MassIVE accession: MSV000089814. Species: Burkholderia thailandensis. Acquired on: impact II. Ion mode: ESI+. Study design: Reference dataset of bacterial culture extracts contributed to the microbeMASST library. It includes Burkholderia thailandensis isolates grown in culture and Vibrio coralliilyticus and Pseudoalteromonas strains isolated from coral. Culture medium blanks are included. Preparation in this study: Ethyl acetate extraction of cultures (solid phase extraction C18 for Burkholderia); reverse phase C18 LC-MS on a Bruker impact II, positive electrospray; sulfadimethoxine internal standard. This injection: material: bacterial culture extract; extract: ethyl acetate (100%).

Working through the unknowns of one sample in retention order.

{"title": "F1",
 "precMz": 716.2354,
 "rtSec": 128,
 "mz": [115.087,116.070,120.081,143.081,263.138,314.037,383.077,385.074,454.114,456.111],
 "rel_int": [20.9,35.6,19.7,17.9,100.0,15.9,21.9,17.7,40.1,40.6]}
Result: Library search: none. Formula: undetermined. Fragments with one fitting formula: 143.081 C6H11N2O2+, 120.081 C8H10N+, 116.070 C5H10NO2+, 115.087 C5H11N2O+.

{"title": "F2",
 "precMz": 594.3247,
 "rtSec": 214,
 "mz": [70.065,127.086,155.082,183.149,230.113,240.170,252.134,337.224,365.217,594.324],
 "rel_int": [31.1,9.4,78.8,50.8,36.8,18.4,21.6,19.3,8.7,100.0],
 "assignment": ["C4H8N+","C6H11N2O+","C7H11N2O2+","C10H19N2O+","C9H16N3O4+","C12H22N3O2+","C12H18N3O3+","C17H29N4O3+","","precursor"]}
Result: Tentatively CCC(C)C(NC(=O)C1CCCN1C(=O)CNC(=O)C1CCCN1)C(=O)N1CCCC1C(=O)NC(CC(N)=O)C(=O)O or a related isomer (C27H43N7O8, [M+H]+). Confidence 0.67.
Structure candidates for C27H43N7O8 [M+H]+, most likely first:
  CCC(C)C(NC(=O)C1CCCN1C(=O)CNC(=O)C1CCCN1)C(=O)N1CCCC1C(=O)NC(CC(N)=O)C(=O)O: 0.67
  CC(C)CC(NC(=O)C1CCCN1C(=O)CNC(=O)C1CCCN1)C(=O)N1CCCC1C(=O)NC(CC(N)=O)C(=O)O (in silico): 0.04
  something else: 0.29

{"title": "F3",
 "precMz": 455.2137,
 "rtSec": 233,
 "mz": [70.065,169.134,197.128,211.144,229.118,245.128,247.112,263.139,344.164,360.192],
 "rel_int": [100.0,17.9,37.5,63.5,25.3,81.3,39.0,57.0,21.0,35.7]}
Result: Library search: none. Candidate ion formulas, none certain: C20H31N4O8+ (score 0.24, explains 92%). Fragments with one fitting formula: 169.134 C9H17N2O+, 70.065 C4H8N+.

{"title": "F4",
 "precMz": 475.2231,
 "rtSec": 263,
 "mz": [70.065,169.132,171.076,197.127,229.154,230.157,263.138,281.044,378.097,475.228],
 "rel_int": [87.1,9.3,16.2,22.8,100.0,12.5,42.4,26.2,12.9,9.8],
 "assignment": ["C4H8N+","","C7H11N2O3+","C10H17N2O2+","","","C14H19N2O3+","C8H13N2O7S+ (loss of C12H22N2)","",""]}
Result: C20H35N4O7S+; most likely C20H34N4O7S as [M+H]+. No structure assigned. Confidence 0.79.

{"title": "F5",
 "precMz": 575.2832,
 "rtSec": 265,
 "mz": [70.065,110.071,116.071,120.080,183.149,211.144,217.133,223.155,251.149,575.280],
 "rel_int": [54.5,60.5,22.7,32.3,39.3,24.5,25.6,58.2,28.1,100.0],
 "assignment": ["C4H8N+","C5H8N3+","C5H10NO2+","C8H10N+","C10H19N2O+","C11H19N2O2+","C13H17N2O+","C11H19N4O+","","precursor"]}
Result: Likely NC(=O)CCC(NC(=O)C1CCCN1C(=O)C1CCCN1C(=O)C(N)Cc1ccccc1)C(=O)NC(CO)C(=O)O or a close isomer (C27H38N6O8, [M+H]+). Likely class: Polypeptides. Confidence 0.75.
Structure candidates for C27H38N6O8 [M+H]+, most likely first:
  NC(=O)CCC(NC(=O)C1CCCN1C(=O)C1CCCN1C(=O)C(N)Cc1ccccc1)C(=O)NC(CO)C(=O)O: 0.75
  something else: 0.25

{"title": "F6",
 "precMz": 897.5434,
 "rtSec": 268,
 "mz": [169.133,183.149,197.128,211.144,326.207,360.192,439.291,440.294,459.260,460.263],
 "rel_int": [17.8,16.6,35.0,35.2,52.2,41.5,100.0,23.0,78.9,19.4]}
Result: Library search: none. Formula: undetermined. Fragments with one fitting formula: 169.133 C9H17N2O+.

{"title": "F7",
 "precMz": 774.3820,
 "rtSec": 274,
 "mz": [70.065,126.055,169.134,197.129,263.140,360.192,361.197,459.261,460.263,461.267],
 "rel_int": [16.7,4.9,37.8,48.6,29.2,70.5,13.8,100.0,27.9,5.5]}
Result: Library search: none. Formula: undetermined. Fragments with one fitting formula: 169.134 C9H17N2O+, 70.065 C4H8N+.

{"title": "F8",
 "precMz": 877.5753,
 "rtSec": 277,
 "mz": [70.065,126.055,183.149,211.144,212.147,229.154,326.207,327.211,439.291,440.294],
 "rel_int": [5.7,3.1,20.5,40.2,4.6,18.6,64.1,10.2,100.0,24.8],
 "assignment": ["C4H8N+","","C10H19N2O+","C11H19N2O2+","","C11H21N2O3+","C16H28N3O4+","","",""]}
Result: Tentative composition C44H77N8O10+. Confidence 0.87.

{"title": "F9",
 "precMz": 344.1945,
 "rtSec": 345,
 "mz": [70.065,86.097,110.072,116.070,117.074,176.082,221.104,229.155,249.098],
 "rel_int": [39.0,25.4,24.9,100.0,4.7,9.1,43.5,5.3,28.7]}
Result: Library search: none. Formula: undetermined. Fragments with one fitting formula: 116.070 C5H10NO2+, 86.097 C5H12N+, 70.065 C4H8N+.

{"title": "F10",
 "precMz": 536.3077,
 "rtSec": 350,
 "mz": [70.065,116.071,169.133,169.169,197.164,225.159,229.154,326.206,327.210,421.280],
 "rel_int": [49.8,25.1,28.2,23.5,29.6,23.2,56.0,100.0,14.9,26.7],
 "assignment": ["C4H8N+","C5H10NO2+","C9H17N2O+","C10H21N2+","C11H21N2O+","C12H21N2O2+","C11H21N2O3+","","","C22H37N4O4+ (loss of C4H5NO3)"]}
Result: C26H42N5O7+; most likely C26H41N5O7 as [M+H]+. No structure assigned. Confidence 0.96.

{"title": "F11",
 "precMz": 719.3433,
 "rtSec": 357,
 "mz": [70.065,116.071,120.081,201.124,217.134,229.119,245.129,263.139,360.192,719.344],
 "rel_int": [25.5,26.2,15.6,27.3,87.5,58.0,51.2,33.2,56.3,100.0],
 "assignment": ["C4H8N+","C5H10NO2+","C8H10N+","C9H17N2O3+","C13H17N2O+","","C14H17N2O2+","C14H19N2O3+","","precursor"]}
Result: C34H51N6O9S+; most likely C34H50N6O9S as [M+H]+. No structure assigned. Confidence 0.82.

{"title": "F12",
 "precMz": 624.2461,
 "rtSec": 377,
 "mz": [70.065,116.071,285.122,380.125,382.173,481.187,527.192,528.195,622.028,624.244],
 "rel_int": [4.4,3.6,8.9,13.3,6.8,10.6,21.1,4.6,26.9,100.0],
 "assignment": ["C4H8N+","C5H10NO2+","","","","C23H30N4NaO4S+ (loss of C6H9NO3)","C24H32N4NaO6S+ (loss of C5H7NO)","","","precursor"]}
Result: C29H39N5NaO7S+; most likely C29H39N5O7S as [M+Na]+. No structure assigned. Confidence 0.98.
Structure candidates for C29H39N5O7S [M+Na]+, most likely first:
  CSCCC(NC(=O)C1CCC(=O)N1)C(=O)N1CCCC1C(=O)NC(Cc1ccccc1)C(=O)N1CCCC1C(=O)O (in silico): 0.15
  something else: 0.85

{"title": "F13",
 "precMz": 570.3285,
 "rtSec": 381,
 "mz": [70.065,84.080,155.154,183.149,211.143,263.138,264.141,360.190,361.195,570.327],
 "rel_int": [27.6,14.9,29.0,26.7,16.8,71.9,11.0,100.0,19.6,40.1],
 "assignment": ["C4H8N+","C5H10N+","C9H19N2+","C10H19N2O+","C11H19N2O2+","C14H19N2O3+","","","","precursor"]}
Result: C30H44N5O6+; most likely C30H43N5O6 as [M+H]+. No structure assigned. Confidence 1.00.
Structure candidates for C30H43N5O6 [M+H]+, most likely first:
  CC(C)CC(N)C(=O)N1CCCC1C(=O)N1CCCC1C(=O)N1CCCC1C(=O)NC(Cc1ccccc1)C(=O)O: 0.24
  CCC(C)C(NC(=O)C1CCCN1)C(=O)N1CCCC1C(=O)N1CCCC1C(=O)NC(Cc1ccccc1)C(=O)O (in silico): 0.05
  CCC(C)C(N)C(=O)N1CCCC1C(=O)N1CCCC1C(=O)N1CCCC1C(=O)NC(Cc1ccccc1)C(=O)O (in silico): 0.03
  something else: 0.68

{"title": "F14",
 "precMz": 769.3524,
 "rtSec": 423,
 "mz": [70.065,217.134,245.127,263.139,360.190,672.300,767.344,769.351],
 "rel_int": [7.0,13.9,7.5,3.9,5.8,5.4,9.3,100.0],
 "assignment": ["C4H8N+","C13H17N2O+","C14H17N2O2+","C14H19N2O3+","","C34H43N5NaO8+ (loss of C5H7NO)","",""]}
Result: C39H50N6NaO9+; most likely C39H50N6O9 as [M+Na]+. No structure assigned. Another ion of the same compound would help confirm this. Confidence 0.83.

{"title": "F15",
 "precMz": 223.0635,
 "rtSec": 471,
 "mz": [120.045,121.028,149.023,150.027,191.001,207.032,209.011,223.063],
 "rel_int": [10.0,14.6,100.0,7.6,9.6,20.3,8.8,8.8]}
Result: Likely metal adduct ion. Confidence 0.57.

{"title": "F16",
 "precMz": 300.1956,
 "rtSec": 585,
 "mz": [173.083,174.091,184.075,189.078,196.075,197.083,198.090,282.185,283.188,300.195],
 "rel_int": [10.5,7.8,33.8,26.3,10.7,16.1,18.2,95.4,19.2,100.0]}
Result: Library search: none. Candidate ion formulas, none certain: C19H26NO2+ (score 0.95, explains 58%). The first would be C19H25NO2 as [M+H]+. Under C19H26NO2+: main product ions: 282.185 C19H24NO+, 184.075 C12H10NO+, 174.091 C11H12NO+. Precursor loses H2O to 282.185.

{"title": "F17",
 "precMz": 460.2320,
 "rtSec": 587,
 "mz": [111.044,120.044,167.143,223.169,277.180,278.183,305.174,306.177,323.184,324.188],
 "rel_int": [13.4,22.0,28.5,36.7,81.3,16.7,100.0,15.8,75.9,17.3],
 "assignment": ["C6H7O2+","C7H6NO+","C11H19O+","C14H23O2+","C17H25O3+ (loss of C8H9NO4)","","C18H25O4+ (loss of C7H9NO3)","","C18H27O5+ (loss of C7H7NO2)",""]}
Result: Tentative composition C25H34NO7+. Confidence 0.74.

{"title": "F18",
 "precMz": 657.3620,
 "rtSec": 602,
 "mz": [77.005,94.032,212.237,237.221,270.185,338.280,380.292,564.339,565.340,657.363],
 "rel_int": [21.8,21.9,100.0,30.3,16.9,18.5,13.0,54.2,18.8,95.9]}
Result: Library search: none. Formula: undetermined.

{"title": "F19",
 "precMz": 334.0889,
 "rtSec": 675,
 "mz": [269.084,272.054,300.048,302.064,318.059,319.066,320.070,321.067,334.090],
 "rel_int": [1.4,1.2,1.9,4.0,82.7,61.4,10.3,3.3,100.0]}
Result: C20H16NO2S+; most likely C20H15NO2S as [M+H]+. No structure assigned.

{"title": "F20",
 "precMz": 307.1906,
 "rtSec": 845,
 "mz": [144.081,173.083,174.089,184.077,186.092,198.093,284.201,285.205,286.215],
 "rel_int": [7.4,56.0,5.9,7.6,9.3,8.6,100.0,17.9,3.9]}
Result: Tentative composition C18H27O4+. A better scan would help confirm this. Much of the strong signal is not assigned to this ion.

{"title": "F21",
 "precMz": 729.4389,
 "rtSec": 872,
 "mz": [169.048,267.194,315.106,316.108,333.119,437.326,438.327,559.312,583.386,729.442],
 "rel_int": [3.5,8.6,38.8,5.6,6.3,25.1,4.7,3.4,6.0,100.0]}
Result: C36H66NaO13+; most likely C36H66O13 as [M+Na]+. No structure assigned.

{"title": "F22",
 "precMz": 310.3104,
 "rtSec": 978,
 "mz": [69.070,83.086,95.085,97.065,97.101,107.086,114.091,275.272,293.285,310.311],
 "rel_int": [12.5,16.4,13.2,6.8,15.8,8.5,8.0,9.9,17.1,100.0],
 "assignment": ["C5H9+","C6H11+","C7H11+","C6H9O+","C7H13+","C8H11+","C6H12NO+ (loss of C14H28)","","C20H37O+ (loss of NH3)","precursor"]}
Result: Probably FA 20:1 amide, C20H39NO, as [M+H]+. Confidence 0.89.

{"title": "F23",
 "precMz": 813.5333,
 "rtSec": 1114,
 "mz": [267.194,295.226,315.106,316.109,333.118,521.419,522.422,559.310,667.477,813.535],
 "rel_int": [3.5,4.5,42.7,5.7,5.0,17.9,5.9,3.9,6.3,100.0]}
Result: C42H78NaO13+; most likely C42H78O13 as [M+Na]+. No structure assigned.

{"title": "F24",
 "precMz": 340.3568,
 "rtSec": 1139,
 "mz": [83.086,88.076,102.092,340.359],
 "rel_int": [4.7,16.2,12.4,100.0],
 "assignment": ["C6H11+","C4H10NO+","C5H12NO+","precursor"]}
Result: C22H46NO+; most likely C22H45NO as [M+H]+. No structure assigned. Confidence 0.84.
Structure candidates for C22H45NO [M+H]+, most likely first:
  4-octadecylmorpholine, CCCCCCCCCCCCCCCCCCN1CCOCC1: 0.35
  Docosanamide, CCCCCCCCCCCCCCCCCCCCCC(N)=O: 0.31
  4-(16-methylheptadecyl)morpholine, CC(C)CCCCCCCCCCCCCCCN1CCOCC1: 0.10
  something else: 0.24
